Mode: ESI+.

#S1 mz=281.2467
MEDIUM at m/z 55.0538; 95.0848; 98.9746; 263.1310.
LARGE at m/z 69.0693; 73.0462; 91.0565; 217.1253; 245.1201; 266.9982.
Composition C18H33O2+; not identified further. This ion alone may not settle the call. Much of the strong signal is not assigned to this ion. Retention 2.0 min.

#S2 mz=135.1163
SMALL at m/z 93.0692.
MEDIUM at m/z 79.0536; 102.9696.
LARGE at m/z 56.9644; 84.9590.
Tentative composition C10H15+. This ion alone may not settle the call. Much of the strong signal is not assigned to this ion. Retention 2.1 min.

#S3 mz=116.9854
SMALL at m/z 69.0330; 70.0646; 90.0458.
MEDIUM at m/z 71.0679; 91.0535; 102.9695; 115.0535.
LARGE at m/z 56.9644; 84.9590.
Likely inorganic or metal-containing ion. (p = 0.80). Retention 2.0 min.

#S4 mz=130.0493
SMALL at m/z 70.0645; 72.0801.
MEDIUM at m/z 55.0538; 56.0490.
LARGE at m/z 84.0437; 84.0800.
Likely formula C5H7NO3 ([M+H]+, ion C5H8NO3+). Much of the strong signal is not assigned to this ion. Retention 2.1 min.

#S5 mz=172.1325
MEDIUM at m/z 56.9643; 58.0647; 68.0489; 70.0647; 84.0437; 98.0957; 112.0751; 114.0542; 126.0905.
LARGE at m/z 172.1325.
Likely formula C9H17NO2 ([M+H]+, ion C9H18NO2+). (p = 0.82). Retention 2.0 min.
Fragment ions: 172.1325 = C9H18NO2+ (precursor); 126.0905 = C7H12NO+; 114.0542 = C5H8NO2+; 112.0751 = C6H10NO+; 98.0957 = C6H12N+; 84.0437 = C4H6NO+; 70.0647 = C4H8N+; 68.0489 = C4H6N+; 58.0647 = C3H8N+

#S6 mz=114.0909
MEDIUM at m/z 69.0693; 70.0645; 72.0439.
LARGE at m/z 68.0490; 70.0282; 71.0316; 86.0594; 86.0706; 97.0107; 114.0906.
Likely formula C6H11NO ([M+H]+, ion C6H12NO+). (p = 0.70). Retention 2.1 min.
Structure candidates for C6H11NO [M+H]+, most likely first: Caprolactam, OC1=NCCCCC1 (0.32); 2-imino-4-methylpentanal, CC(C)CC(=N)C=O (0.05); 2-iminohexanal, CCCCC(=N)C=O (0.05); something else (0.58)
Fragment ions: 114.0906 = C6H12NO+ (precursor); 86.0594 = C4H8NO+; 72.0439 = C3H6NO+; 70.0645 = C4H8N+; 70.0282 = C3H4NO+; 69.0693 = C5H9+; 68.0490 = C4H6N+

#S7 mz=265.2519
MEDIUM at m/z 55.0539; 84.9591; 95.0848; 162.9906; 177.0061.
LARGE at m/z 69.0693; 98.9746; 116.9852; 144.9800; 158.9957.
Composition C18H33O+; not identified further. Much of the strong signal is not assigned to this ion. Retention 2.1 min.

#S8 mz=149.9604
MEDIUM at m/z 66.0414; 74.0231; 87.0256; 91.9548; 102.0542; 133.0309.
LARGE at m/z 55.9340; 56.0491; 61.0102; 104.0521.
Likely iron adduct ion: FeC2H6O4+. A better scan would help confirm this. (p = 0.95). Retention 2.1 min.

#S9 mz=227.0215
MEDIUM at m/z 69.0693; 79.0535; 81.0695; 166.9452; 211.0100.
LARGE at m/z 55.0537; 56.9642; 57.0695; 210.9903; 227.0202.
By mass alone: 79.0535 C6H7+, 69.0693 C5H9+, 57.0695 C4H9+, 55.0537 C4H7+. Formula: undetermined. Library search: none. Retention 2.1 min.

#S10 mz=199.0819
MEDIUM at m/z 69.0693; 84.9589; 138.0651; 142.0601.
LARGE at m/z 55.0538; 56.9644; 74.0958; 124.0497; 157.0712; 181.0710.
Tentatively 5-Acetylamino-6-amino-3-methyluracil, CC(=O)Nc1c(N)[nH]c(=O)n(C)c1=O (C7H10N4O3, [M+H]+). (p = 0.58). Retention 2.0 min.
Structure candidates for C7H10N4O3 [M+H]+, most likely first: 5-Acetylamino-6-amino-3-methyluracil, CC(=O)Nc1c(N)[nH]c(=O)n(C)c1=O (0.58); 6-amino-5[N-methylformylamino]-1-methyluracil, CC(=O)Nc1c(O)nc(=O)n(C)c1N (0.06); 2-hydroxy-1,7-dimethyl-3,9-dihydro-2H-purine-6,8-dione, CN1C(=O)c2c([nH]c(=O)n2C)NC1O (0.05); something else (0.31)
Fragment ions: 181.0710 = C7H9N4O2+; 157.0712 = C5H9N4O2+; 142.0601 = C5H8N3O2+; 138.0651 = C6H8N3O+; 124.0497 = C5H6N3O+; 69.0693 = C5H9+; 55.0538 = C4H7+

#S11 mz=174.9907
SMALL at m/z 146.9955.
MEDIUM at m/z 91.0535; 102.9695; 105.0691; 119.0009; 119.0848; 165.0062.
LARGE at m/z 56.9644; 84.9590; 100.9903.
Likely calcium adduct ion: CaC4H7O5+. A better scan would help confirm this. (p = 0.91). Retention 2.1 min.

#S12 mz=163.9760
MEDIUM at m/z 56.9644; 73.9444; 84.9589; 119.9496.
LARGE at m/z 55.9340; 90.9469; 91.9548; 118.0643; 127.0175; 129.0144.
Likely iron adduct ion: FeC3H8O4+. (p = 0.97). Retention 2.1 min.

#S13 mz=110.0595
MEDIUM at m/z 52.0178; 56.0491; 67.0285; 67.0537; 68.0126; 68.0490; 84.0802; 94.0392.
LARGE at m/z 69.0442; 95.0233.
Composition C6H8NO+; not identified further. A better scan would help confirm this. Much of the strong signal is not assigned to this ion. Retention 2.1 min.

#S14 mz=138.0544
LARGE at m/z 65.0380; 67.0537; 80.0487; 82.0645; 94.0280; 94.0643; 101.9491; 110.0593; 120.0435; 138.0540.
Tentatively 1-(2-hydroxyethyl)pyrrole-2-carboxylic acid, O=C(O)c1cccn1CCO or a related isomer (C7H9NO3, [M+H-H2O]+). (p = 0.51). Retention 2.1 min.
Structure candidates, most likely first: 1-(2-hydroxyethyl)pyrrole-2-carboxylic acid, O=C(O)c1cccn1CCO as [M+H-H2O]+ (0.27); 4,5-dihydro-1H-pyrano[3,4-b]pyrrol-7-one, O=C1OCCc2cc[nH]c21 as [M+H]+ (0.03); something else (0.70)
Fragment ions: 138.0540 = C7H8NO2+ (precursor); 120.0435 = C7H6NO+; 110.0593 = C6H8NO+; 94.0643 = C6H8N+; 94.0280 = C5H4NO+; 82.0645 = C5H8N+; 80.0487 = C5H6N+; 67.0537 = C5H7+; 65.0380 = C5H5+

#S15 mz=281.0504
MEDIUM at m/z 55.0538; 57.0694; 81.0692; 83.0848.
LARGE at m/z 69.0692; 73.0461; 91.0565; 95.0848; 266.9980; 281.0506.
Likely siloxane background ion. (p = 0.95). Retention 2.1 min.

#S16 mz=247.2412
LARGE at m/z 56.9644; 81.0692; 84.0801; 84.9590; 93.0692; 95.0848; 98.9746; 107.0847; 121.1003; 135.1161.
By mass alone: 135.1161 C10H15+, 121.1003 C9H13+, 107.0847 C8H11+, 95.0848 C7H11+, 93.0692 C7H9+, 81.0692 C6H9+. Formula: undetermined. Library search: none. Retention 2.0 min.

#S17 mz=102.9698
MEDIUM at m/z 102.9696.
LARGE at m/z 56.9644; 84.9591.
Likely calcium adduct ion: CaCH3O3+. (p = 0.91). Retention 2.1 min.

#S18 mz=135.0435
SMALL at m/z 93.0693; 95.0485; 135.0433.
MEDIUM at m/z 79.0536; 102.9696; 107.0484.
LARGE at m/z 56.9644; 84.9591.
Likely calcium adduct ion: CaC2H11N2O2+. (p = 0.84). Retention 2.0 min.

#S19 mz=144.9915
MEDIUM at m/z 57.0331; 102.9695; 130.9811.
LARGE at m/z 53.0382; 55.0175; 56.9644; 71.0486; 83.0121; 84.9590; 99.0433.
By mass alone: 83.0121 C4H3O2+. Formula: undetermined. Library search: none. Retention 2.1 min.

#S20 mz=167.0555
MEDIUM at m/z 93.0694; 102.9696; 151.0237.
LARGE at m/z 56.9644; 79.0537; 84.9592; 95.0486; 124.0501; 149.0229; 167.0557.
Precursor loses HNCO to 124.0501. By mass alone: 124.0501 C5H6N3O+, 95.0486 C6H7O+, 93.0694 C7H9+. Formula: undetermined. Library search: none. Retention 2.0 min.

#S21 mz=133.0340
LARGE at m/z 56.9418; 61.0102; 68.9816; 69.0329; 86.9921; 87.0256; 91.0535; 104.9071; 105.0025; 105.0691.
Likely magnesium adduct ion: MgC3H9O4+. (p = 0.97). Retention 2.1 min.

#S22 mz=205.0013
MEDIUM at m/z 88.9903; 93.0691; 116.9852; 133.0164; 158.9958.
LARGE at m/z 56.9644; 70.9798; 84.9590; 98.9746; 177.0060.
Likely calcium adduct ion: CaC5H9O6+. (p = 0.79). Retention 2.1 min.

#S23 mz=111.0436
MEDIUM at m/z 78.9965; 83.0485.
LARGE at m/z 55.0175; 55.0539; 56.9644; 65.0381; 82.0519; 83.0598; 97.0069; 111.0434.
Likely formula C6H6O2 ([M+H]+, ion C6H7O2+). Much of the strong signal is not assigned to this ion. Retention 2.0 min.

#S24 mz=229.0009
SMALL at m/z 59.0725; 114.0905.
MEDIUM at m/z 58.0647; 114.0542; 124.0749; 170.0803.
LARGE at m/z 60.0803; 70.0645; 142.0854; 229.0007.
Formula: undetermined. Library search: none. Retention 2.1 min.

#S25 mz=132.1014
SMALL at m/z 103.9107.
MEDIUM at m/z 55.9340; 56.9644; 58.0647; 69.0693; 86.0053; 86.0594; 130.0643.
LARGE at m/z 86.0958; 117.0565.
Tentatively Isoleucine, CCC(C)C(N)C(=O)O or a related isomer (C6H13NO2, [M+H]+). (p = 0.53). Retention 2.0 min.
Structure candidates for C6H13NO2 [M+H]+, most likely first: Isoleucine, CCC(C)C(N)C(=O)O (0.53); Leucine, CC(C)CC(N)C(=O)O (0.05); something else (0.42)
Fragment ions: 86.0958 = C5H12N+; 86.0594 = C4H8NO+; 69.0693 = C5H9+; 58.0647 = C3H8N+

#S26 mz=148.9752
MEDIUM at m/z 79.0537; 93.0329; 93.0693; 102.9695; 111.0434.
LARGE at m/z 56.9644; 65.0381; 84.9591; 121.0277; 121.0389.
Precursor loses CH2O2 to 102.9695, CH2O2 + H2O to 84.9591. Formula: undetermined. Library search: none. Retention 2.1 min.

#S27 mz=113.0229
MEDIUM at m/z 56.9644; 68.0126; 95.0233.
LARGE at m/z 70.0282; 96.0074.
Tentative composition C5H5O3+. Much of the strong signal is not assigned to this ion. Retention 2.1 min.

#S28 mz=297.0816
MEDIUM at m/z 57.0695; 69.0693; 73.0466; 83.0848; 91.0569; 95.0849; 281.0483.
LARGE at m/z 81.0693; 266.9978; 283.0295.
By mass alone: 95.0849 C7H11+, 83.0848 C6H11+, 81.0693 C6H9+, 69.0693 C5H9+, 57.0695 C4H9+. Formula: undetermined. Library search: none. Retention 2.1 min.

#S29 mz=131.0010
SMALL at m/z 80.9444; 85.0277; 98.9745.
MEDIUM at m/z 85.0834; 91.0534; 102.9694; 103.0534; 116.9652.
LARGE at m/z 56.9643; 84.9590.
Likely calcium adduct ion: CaC3H7O3+. (p = 0.85). Retention 2.1 min.

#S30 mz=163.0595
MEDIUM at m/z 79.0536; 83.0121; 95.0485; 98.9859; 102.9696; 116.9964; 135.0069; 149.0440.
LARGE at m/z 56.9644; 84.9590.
Tentative composition C6H11O5+. Much of the strong signal is not assigned to this ion. Retention 2.1 min.

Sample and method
Sample origin: Homo sapiens
Instrument: Orbitrap Fusion Lumos
Preparation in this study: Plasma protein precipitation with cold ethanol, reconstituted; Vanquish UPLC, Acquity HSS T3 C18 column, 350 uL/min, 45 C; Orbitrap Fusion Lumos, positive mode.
Sample: method: C18 HSS T3, positive mode; material: plasma (NIST SRM 1950); extract: cold ethanol protein precipitation
Dataset: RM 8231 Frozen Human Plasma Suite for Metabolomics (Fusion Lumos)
